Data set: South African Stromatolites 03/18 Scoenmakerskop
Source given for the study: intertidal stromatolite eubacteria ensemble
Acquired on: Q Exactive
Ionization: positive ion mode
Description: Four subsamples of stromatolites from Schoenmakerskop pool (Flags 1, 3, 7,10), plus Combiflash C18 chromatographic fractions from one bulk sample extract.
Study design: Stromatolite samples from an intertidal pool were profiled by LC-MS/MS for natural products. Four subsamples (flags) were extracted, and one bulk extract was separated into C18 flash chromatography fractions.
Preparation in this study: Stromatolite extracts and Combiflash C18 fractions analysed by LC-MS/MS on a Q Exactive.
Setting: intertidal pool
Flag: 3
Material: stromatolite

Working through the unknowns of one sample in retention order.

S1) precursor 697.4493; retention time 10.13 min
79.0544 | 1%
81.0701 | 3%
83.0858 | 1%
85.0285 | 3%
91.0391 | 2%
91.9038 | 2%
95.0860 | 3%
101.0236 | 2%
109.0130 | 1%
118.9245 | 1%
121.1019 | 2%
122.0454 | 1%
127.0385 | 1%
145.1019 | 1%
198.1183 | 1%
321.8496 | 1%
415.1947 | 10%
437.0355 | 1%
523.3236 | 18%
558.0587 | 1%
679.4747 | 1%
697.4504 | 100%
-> By mass alone: 95.0860 C7H11+, 85.0285 C4H5O2+, 81.0701 C6H9+. No formula scored well. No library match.

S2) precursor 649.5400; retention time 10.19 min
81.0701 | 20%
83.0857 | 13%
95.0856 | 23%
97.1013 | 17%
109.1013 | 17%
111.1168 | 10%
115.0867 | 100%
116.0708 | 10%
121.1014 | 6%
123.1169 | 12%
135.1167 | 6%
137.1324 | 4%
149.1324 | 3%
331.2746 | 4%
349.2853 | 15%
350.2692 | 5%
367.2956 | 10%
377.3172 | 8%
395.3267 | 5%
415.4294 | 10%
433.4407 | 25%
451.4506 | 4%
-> By mass alone: 115.0867 C5H11N2O+, 95.0856 C7H11+, 81.0701 C6H9+. No formula scored well. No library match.

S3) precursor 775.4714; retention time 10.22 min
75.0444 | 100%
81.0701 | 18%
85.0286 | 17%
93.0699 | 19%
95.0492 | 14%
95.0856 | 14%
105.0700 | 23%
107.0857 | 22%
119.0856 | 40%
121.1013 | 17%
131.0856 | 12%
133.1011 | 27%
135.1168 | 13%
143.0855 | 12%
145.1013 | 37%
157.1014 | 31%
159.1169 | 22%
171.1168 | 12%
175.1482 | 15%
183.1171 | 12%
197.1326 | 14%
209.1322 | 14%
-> By mass alone: 145.1013 C11H13+, 119.0856 C9H11+, 75.0444 C3H7O2+. No formula scored well. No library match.

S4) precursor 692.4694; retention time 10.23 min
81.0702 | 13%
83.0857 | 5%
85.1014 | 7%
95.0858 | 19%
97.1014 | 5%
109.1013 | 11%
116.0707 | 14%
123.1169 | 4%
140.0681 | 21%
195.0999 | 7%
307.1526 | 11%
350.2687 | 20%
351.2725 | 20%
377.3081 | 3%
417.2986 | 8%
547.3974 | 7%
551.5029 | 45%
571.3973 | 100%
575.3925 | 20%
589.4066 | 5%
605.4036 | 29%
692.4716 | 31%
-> By mass alone: 116.0707 C5H10NO2+, 95.0858 C7H11+, 81.0702 C6H9+. No formula scored well. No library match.

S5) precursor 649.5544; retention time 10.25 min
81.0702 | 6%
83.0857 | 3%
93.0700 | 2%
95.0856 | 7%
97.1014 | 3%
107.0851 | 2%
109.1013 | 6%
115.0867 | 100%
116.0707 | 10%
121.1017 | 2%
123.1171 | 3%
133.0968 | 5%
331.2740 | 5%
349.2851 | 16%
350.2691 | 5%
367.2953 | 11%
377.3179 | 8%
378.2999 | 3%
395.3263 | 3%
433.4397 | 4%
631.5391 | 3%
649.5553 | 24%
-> Fragment formulas: 367.2953 C21H39N2O3+, 349.2851 C21H37N2O2+, 115.0867 C5H11N2O+. Likely formula C39H72N2O5 ([M+H]+, ion C39H73N2O5+). Likely class: Fatty Acyls. (p = 0.96).
Ranked candidates for C39H72N2O5 [M+H]+: CCCCCCC=CCCCCCCCC(=O)OC(C=CCCCCCCCC)CCCCCCC(=O)NC(CCCN)C(=O)O (0.30) | CCCCCCC=CC(CCCCCCC(=O)NC(CCCN)C(=O)O)OC(=O)CCCCCCCC=CCCCCCCCC (0.06) | none of these (0.64)

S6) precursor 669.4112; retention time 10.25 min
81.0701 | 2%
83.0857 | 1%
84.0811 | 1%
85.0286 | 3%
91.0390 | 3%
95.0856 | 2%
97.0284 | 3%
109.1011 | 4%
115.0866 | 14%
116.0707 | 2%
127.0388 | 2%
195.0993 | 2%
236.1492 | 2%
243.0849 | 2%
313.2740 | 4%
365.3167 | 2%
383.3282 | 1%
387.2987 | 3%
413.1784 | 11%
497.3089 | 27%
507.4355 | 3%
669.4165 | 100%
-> By mass alone: 115.0866 C5H11N2O+, 109.1011 C8H13+, 85.0286 C4H5O2+. No formula scored well. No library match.

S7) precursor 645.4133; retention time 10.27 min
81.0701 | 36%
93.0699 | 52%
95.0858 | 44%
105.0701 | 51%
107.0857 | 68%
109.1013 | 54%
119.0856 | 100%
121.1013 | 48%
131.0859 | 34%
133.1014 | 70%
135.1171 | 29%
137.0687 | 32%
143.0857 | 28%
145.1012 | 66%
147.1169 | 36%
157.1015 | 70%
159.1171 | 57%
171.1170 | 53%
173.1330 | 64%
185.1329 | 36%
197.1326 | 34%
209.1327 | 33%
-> By mass alone: 157.1015 C12H13+, 133.1014 C10H13+, 119.0856 C9H11+. Ranked ion formulas (unconfirmed): C36H57N2O8+, score 0.40; C41H57O6+, score 0.39. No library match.

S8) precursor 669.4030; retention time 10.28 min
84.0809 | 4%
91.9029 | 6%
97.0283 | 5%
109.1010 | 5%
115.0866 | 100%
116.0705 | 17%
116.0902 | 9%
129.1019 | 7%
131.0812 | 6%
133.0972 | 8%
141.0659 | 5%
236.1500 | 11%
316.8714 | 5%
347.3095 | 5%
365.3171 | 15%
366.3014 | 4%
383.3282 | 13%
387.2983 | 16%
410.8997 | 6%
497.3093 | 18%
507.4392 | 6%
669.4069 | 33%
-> By mass alone: 133.0972 C5H13N2O2+, 116.0705 C5H10NO2+, 115.0866 C5H11N2O+. No formula scored well. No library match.

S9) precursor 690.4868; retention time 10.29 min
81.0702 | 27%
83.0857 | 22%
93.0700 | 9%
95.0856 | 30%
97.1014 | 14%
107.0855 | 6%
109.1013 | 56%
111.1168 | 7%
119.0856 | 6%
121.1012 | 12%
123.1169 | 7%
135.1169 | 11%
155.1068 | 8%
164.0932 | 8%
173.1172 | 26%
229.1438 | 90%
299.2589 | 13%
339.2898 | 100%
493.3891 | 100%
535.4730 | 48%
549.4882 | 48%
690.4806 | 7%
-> By mass alone: 109.1013 C8H13+, 95.0856 C7H11+, 81.0702 C6H9+. Ranked ion formulas (unconfirmed): C40H69NO6P+, score 0.56. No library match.

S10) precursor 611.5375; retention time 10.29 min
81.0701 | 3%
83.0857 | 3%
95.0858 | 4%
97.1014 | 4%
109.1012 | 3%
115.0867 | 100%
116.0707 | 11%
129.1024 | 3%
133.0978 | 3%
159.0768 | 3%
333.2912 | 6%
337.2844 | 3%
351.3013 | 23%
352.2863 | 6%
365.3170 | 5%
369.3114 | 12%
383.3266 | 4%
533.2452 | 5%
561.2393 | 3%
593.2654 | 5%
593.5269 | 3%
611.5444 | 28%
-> Assigned ions: 351.3013 C21H39N2O2+, 115.0867 C5H11N2O+. Tentatively 5-amino-2-(7-octadecanoyloxytridecanoylamino)pentanoic acid, CCCCCCCCCCCCCCCCCC(=O)OC(CCCCCC)CCCCCC(=O)NC(CCCN)C(=O)O or a related isomer (C36H70N2O5, [M+H]+). Likely class: Carboxylic acids and derivatives. (p = 0.52)

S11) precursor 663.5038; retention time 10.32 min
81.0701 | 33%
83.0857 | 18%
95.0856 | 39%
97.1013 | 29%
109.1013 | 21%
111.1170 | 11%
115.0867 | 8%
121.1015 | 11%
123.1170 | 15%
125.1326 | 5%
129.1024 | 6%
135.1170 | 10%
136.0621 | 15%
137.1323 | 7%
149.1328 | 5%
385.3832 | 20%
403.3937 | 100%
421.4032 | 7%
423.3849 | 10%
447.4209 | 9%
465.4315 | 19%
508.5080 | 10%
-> Likely formula C36H70O10 ([M+H]+, ion C36H71O10+). (p = 0.78)

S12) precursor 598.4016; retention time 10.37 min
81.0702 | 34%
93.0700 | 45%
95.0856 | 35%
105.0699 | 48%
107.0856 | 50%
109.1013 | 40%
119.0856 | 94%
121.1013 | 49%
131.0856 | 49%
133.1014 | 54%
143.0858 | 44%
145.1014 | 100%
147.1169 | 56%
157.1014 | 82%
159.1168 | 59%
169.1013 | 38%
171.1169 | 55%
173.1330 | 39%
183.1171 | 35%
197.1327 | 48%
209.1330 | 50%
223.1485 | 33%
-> By mass alone: 157.1014 C12H13+, 145.1014 C11H13+, 119.0856 C9H11+. Ranked ion formulas (unconfirmed): C36H57NO4P+, score 0.15. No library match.

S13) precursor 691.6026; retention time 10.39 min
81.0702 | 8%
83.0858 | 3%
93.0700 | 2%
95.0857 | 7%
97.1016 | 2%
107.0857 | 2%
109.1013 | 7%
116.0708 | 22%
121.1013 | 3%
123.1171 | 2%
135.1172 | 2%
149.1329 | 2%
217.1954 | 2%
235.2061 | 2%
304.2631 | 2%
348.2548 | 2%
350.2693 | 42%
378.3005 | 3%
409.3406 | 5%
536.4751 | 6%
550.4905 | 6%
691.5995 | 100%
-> By mass alone: 116.0708 C5H10NO2+, 95.0857 C7H11+, 81.0702 C6H9+. No formula scored well. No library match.

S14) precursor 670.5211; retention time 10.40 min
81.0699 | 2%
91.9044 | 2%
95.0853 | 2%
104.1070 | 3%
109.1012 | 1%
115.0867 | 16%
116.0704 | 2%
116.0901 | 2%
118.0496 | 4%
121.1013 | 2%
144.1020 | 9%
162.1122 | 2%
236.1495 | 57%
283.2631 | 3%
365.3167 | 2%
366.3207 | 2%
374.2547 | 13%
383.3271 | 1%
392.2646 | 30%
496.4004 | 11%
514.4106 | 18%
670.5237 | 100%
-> By mass alone: 118.0496 C4H8NO3+, 115.0867 C5H11N2O+. No formula scored well. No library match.

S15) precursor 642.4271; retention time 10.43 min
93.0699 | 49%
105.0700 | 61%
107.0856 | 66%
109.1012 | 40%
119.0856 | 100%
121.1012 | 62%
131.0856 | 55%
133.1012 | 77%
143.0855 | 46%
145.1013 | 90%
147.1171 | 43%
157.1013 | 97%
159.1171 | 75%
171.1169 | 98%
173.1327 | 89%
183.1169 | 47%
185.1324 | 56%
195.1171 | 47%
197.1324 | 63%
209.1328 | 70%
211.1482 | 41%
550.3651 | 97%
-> By mass alone: 171.1169 C13H15+, 157.1013 C12H13+, 119.0856 C9H11+. No formula scored well. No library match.

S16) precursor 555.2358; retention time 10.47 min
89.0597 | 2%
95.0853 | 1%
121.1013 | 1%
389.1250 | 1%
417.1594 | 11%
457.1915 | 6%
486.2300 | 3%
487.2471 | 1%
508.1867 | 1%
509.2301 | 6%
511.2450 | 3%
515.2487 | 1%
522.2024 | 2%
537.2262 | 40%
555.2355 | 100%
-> Losses from the precursor: H2O to 537.2262, CH2O2 to 509.2301. Likely formula C33H32N4O3 ([M+Na]+, ion C33H32N4NaO3+). Likely class: Tetrapyrroles and derivatives. This ion alone may not settle the call. (p = 0.71)

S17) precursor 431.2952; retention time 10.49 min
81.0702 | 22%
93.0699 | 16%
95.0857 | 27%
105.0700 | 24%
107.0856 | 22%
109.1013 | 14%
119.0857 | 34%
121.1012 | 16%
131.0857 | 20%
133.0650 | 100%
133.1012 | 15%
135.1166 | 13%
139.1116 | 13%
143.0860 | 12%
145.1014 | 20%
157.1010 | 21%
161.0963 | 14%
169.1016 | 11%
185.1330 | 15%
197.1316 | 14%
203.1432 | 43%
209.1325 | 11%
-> Main product ions: 203.1432 C14H19O+, 133.0650 C9H9O+, 119.0857 C9H11+, 105.0700 C8H9+, 95.0857 C7H11+, 81.0702 C6H9+. Likely formula C30H38O2 ([M+H]+, ion C30H39O2+). (p = 0.78).
Ranked candidates for C30H38O2 [M+H]+: CC(C=O)=CC=CC(C)=CC=CC=C(C)C=CC=C(C)C=CC1=C(C)C(=O)CCC1(C)C (in silico) (0.14) | none of these (0.86)

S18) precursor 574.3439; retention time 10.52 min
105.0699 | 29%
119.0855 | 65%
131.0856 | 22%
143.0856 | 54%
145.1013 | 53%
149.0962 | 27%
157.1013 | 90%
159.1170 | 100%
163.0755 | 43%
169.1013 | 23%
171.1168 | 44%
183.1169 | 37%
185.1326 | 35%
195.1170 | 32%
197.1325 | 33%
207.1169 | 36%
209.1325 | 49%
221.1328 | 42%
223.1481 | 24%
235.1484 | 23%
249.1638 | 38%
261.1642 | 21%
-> By mass alone: 159.1170 C12H15+, 157.1013 C12H13+, 119.0855 C9H11+. Ranked ion formulas (unconfirmed): C25H52NO13+, score 0.32. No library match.

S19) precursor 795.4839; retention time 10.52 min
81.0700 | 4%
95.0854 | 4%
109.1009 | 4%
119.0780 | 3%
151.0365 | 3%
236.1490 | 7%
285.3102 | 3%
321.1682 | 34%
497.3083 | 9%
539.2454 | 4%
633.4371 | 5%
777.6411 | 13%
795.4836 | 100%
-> By mass alone: 109.1009 C8H13+, 95.0854 C7H11+, 81.0700 C6H9+. No formula scored well. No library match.

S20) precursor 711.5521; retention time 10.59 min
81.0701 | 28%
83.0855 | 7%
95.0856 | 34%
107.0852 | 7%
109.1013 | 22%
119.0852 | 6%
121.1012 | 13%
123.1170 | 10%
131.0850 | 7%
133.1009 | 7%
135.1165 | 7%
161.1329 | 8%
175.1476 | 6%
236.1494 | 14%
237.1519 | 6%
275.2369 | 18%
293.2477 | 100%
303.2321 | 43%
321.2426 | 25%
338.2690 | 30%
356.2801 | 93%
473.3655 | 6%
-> Possibly a dimer of the ion at 356.2801. By mass alone: 109.1013 C8H13+, 95.0856 C7H11+, 81.0701 C6H9+. Ranked ion formulas (unconfirmed): C40H75N2O8+, score 0.32. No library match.

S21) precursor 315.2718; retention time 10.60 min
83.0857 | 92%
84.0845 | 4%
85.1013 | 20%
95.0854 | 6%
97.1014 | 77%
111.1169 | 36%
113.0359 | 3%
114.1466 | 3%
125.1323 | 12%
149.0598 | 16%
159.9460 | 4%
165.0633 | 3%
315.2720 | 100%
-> By mass alone: 111.1169 C8H15+, 97.1014 C7H13+, 83.0857 C6H11+. Ranked ion formulas (unconfirmed): C19H39OS+, score 0.46. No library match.

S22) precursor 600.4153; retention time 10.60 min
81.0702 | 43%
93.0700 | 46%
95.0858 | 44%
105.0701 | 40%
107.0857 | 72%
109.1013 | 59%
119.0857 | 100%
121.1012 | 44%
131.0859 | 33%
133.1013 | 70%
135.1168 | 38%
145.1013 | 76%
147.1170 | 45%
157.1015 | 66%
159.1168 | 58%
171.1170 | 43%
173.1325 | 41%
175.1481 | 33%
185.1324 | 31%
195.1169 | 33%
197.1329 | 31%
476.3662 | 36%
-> Ion formula probably C40H55O4+. The selected precursor is its M+1 isotope peak. (p = 0.76)
